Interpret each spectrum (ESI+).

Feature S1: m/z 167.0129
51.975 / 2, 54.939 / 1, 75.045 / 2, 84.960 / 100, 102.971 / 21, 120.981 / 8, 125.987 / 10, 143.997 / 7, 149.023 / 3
Reads as inorganic or metal-containing ion. Retention time: 2.4 min.

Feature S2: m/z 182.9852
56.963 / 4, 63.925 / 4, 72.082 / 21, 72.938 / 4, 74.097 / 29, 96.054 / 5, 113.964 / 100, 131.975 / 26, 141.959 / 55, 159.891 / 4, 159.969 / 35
Reads as inorganic or metal-containing ion. Retention time: 2.5 min.

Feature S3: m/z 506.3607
156.963 / 6, 194.951 / 6, 408.383 / 38 = C26H50NO2+ (H3PO4 lost), 488.350 / 100 = C26H51NO5P+ (H2O lost)
Tentative composition C26H53NO6P+. Retention time: 2.5 min.
Ranked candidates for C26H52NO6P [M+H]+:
- C=CCCCCCCCCCCCCCCCCCCCCC(=O)NCC(O)COP(=O)(O)O (0.10)
- something else (0.90)

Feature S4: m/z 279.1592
51.903 / 5, 57.071 / 12 = C4H9+, 65.005 / 5, 71.998 / 10, 149.023 / 100 = C8H5O3+, 256.004 / 22
Tentatively Dibutyl phthalate, CCCCOC(=O)c1ccccc1C(=O)OCCCC or a related isomer (C16H22O4, [M+H]+). Likely class: Benzene and substituted derivatives. Retention time: 2.6 min.
Ranked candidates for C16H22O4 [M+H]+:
- Dibutyl phthalate, CCCCOC(=O)c1ccccc1C(=O)OCCCC (0.52)
- Diisobutyl phthalate, CC(C)COC(=O)c1ccccc1C(=O)OCC(C)C (0.13)
- something else (0.35)

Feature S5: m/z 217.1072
71.066 / 41, 71.071 / 8, 89.060 / 5 = C4H9O2+, 89.970 / 4, 102.027 / 4, 111.045 / 23 = C6H7O2+, 123.011 / 4, 129.055 / 6 = C6H9O3+ (C4H8O2 lost), 155.070 / 35 = C8H11O3+ (C2H6O2 lost), 173.081 / 76 = C8H13O4+ (C2H4O lost), 199.098 / 10 = C10H15O4+ (H2O lost), 217.107 / 100 = C10H17O5+ (precursor)
Tentatively Lactone G (AA-DEG), O=C1CCCCC(=O)OCCOCCO1 (C10H16O5, [M+H]+). A better scan would help confirm this. Retention time: 2.8 min.
Ranked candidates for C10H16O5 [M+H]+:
- Lactone G (AA-DEG), O=C1CCCCC(=O)OCCOCCO1 (0.58)
- something else (0.42)

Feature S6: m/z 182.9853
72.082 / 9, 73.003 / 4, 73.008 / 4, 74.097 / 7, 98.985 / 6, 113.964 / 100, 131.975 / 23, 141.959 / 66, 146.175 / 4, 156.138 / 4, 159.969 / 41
Reads as inorganic or metal-containing ion. Retention time: 2.8 min.

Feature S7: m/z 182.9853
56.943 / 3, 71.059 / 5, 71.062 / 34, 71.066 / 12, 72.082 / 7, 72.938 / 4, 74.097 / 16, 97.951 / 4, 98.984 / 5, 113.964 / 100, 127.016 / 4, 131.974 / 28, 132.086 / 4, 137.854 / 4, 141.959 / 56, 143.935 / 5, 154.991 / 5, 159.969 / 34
Reads as inorganic or metal-containing ion. Retention time: 3.2 min.

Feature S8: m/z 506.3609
51.004 / 7, 71.101 / 6, 74.094 / 5, 86.050 / 6, 93.003 / 5, 174.220 / 6, 408.383 / 37 = C26H50NO2+ (H3PO4 lost), 439.703 / 7, 488.350 / 100 = C26H51NO5P+ (H2O lost)
Likely the lipid CerP 26:1;O2 (C26H52NO6P, [M+H]+). A better scan would help confirm this. Retention time: 3.2 min.

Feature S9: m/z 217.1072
81.982 / 3, 83.030 / 4, 89.061 / 4 = C4H9O2+, 105.021 / 4, 111.045 / 25 = C6H7O2+, 155.070 / 29 = C8H11O3+ (C2H6O2 lost), 173.081 / 83 = C8H13O4+ (C2H4O lost), 191.147 / 4, 199.097 / 7 = C10H15O4+ (H2O lost), 217.107 / 100 = C10H17O5+ (precursor)
Tentatively Lactone G (AA-DEG), O=C1CCCCC(=O)OCCOCCO1 (C10H16O5, [M+H]+). A better scan would help confirm this. Retention time: 3.3 min.
Ranked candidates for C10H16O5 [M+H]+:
- Lactone G (AA-DEG), O=C1CCCCC(=O)OCCOCCO1 (0.58)
- something else (0.42)

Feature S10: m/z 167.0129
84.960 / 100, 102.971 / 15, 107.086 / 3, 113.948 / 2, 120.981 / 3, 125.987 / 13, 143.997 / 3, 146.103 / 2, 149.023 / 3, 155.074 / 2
Probably not a sample metabolite as such: calcium adduct ion, CaC5H7N2O2+. Retention time: 3.3 min.

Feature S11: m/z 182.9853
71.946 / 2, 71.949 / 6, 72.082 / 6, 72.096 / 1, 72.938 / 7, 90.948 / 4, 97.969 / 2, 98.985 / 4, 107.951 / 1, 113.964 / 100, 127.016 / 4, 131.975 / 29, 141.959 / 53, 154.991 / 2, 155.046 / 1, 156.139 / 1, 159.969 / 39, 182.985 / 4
Reads as inorganic or metal-containing ion. Retention time: 3.5 min.

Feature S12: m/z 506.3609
308.869 / 6, 408.382 / 25 = C26H50NO2+ (H3PO4 lost), 488.350 / 100 = C26H51NO5P+ (H2O lost), 489.035 / 8
Tentative composition C26H53NO6P+. Retention time: 3.6 min.

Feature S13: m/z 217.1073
98.012 / 6, 111.045 / 13 = C6H7O2+, 111.109 / 7, 129.055 / 10 = C6H9O3+ (C4H8O2 lost), 155.070 / 55 = C8H11O3+ (C2H6O2 lost), 164.005 / 7, 173.081 / 91 = C8H13O4+ (C2H4O lost), 199.096 / 14 = C10H15O4+ (H2O lost), 217.107 / 100 = C10H17O5+ (precursor)
Tentatively Lactone G (AA-DEG), O=C1CCCCC(=O)OCCOCCO1 (C10H16O5, [M+H]+). A better scan would help confirm this. Retention time: 3.7 min.
Ranked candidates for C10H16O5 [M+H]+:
- Lactone G (AA-DEG), O=C1CCCCC(=O)OCCOCCO1 (0.55)
- something else (0.45)

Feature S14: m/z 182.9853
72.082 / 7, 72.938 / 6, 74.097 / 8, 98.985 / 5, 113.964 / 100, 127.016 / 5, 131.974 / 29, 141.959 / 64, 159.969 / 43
Reads as inorganic or metal-containing ion. Retention time: 4.0 min.

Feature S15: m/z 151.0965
81.071 / 9, 89.060 / 100 = C4H9O2+ (C2H6O2 lost), 93.071 / 26, 100.025 / 16, 109.065 / 7, 109.102 / 8, 123.081 / 9, 128.020 / 58, 133.102 / 7, 151.098 / 9 = C6H15O4+ (precursor)
Tentatively Triethylene glycol, OCCOCCOCCO or a related isomer (C6H14O4, [M+H]+). Likely class: Organooxygen compounds. Retention time: 4.1 min.
Ranked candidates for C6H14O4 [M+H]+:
- Triethylene glycol, OCCOCCOCCO (0.46)
- something else (0.54)

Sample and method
Sample origin: Mus musculus
Mass spectrometer: Q Exactive
Extract: chloroform lipid extract, 3x diluted
Material: whole brain
Genotype: wild type
Data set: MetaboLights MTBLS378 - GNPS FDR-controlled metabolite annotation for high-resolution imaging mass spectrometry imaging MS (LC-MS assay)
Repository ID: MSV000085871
